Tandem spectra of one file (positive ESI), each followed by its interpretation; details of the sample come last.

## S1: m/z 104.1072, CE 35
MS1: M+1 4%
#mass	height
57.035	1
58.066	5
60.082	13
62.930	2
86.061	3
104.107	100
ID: [M]+ of C5H14NO; a weak lead is Choline, C[N+](C)(C)CCO or something close to it. (p = 0.57). tR 587 s.
Peak formulas, by exact mass: 58.066 C3H8N+ loss of C2H6O; 60.082 C3H10N+ loss of C2H4O; 104.107 C5H14NO+ (precursor)
Candidates for C5H14NO [M]+, with the chance of each: Choline, C[N+](C)(C)CCO (0.37); none of these (0.63)

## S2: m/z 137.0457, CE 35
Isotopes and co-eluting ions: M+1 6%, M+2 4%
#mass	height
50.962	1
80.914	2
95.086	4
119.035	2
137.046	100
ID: Best ion formula, uncertain: C5H5N4O+. tR 538 s.

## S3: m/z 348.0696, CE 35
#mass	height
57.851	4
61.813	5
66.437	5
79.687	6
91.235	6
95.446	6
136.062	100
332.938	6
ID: Ion C10H15N5O7P+, likely [M+H]+ of C10H14N5O7P; structure open. This scan alone may not settle the call. (p = 0.72). tR 535 s.
Peak formulas, by exact mass: 136.062 C5H6N5+
Candidates for C10H14N5O7P [M+H]+, with the chance of each: adenosine 5'-monophosphate, Nc1ncnc2c1ncn2C1OC(COP(=O)(O)O)C(O)C1O (0.40); 2'-Adenylic acid, Nc1ncnc2c1ncn2C1OC(CO)C(O)C1OP(=O)(O)O (0.08); Alpha-adenosine monophosphate, Nc1ncnc2ncn(C3OC(COP(=O)(O)O)C(O)C3O)c12 (0.03); none of these (0.49)

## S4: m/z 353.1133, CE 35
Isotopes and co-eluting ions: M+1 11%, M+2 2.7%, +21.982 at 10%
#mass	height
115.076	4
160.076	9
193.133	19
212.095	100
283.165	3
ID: Ranked ion formulas (unconfirmed): C19H17N2O5+ (score 0.33, explains 83%). Neutral losses: C2H8NO4P to 212.095. tR 545 s.

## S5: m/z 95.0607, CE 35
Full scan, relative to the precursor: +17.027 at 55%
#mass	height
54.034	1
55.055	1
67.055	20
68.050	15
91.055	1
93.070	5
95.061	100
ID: Ion C5H7N2+, likely [M+H]+ of C5H6N2; structure open. tR 554 s.

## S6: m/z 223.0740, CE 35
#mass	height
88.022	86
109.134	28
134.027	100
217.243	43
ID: Tentatively Cystathionine, NC(CCSCC(N)C(=O)O)C(=O)O (C7H14N2O4S, [M+H]+). (p = 0.66). tR 551 s.
Peak formulas, by exact mass: 88.022 C3H6NS+; 134.027 C4H8NO2S+ loss of C3H7NO2
Candidates for C7H14N2O4S [M+H]+, with the chance of each: Cystathionine, NC(CCSCC(N)C(=O)O)C(=O)O (0.66); CC(SCC(N)C(=O)O)C(N)C(=O)O (0.04); none of these (0.30)

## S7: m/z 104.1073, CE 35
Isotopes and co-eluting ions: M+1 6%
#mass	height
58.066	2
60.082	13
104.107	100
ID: Best ion formula, uncertain: C5H14NO+. (p = 0.70). tR 542 s.
Peak formulas, by exact mass: 58.066 C3H8N+ loss of C2H6O; 60.082 C3H10N+ loss of C2H4O; 104.107 C5H14NO+ (precursor)

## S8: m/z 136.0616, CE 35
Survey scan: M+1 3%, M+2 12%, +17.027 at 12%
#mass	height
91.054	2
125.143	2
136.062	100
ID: Ion formula C5H6N5+; adduct and structure open. This scan alone may not settle the call. tR 584 s.

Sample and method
Source: Mus musculus
Mass spectrometer: Thermo Q Exactive Orbitrap
Preparation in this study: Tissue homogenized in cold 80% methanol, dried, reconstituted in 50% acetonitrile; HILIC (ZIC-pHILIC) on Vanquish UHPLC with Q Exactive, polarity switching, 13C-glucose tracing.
Material: placenta
Genotype: wild type
Method: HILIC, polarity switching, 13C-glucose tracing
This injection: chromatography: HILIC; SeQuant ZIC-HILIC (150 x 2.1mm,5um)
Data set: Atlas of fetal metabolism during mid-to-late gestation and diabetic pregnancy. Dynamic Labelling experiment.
